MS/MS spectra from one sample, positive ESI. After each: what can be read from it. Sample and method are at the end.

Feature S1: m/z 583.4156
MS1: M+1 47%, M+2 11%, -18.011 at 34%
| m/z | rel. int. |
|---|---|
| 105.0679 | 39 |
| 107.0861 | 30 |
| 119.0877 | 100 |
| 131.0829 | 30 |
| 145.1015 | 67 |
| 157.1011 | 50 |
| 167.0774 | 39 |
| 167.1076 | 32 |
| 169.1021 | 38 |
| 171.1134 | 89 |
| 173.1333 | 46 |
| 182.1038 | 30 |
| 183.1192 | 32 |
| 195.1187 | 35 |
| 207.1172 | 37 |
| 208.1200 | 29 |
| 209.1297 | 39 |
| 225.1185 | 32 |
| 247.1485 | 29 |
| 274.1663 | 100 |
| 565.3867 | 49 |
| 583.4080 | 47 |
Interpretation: Best ion formula, uncertain: C40H55O3+. Another ion of the same compound would help confirm this. Much of the strong signal is not assigned to this ion. tR 150 s. CE 20.

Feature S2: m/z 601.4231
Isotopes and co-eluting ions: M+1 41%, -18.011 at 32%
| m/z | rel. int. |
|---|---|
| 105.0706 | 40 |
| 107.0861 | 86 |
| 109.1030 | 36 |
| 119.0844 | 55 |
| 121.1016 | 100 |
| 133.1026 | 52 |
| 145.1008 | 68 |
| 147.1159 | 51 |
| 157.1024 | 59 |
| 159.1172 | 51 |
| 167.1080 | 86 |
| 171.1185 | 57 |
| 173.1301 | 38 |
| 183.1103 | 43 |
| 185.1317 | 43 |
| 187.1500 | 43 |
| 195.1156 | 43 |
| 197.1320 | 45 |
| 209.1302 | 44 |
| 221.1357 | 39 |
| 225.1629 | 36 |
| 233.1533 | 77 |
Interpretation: Composition C40H57O4+; not identified further. A better scan would help confirm this. tR 151 s. CE 20.

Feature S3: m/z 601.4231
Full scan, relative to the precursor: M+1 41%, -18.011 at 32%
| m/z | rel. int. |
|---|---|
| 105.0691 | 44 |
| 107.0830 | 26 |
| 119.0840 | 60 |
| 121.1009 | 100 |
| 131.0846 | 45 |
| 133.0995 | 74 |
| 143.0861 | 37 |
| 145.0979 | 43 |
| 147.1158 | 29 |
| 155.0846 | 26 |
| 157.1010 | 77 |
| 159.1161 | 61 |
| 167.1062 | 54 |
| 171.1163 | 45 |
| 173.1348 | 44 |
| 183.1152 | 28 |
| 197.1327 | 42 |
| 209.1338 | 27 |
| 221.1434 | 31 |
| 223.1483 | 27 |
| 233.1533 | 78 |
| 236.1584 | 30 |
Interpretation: Composition C40H57O4+; not identified further. Class: Prenol lipids. A better scan would help confirm this. Estimated probability 0.98. tR 150 s. CE 20.

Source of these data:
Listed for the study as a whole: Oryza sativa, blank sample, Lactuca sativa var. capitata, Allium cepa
Instrument: Waters Xevo G2 Q-Tof
Run details: organism: Benincasa hispida; cultivar: Naga tougan; growth med: soil (promix and vermiculite); tissue: leaf, stem
Dataset: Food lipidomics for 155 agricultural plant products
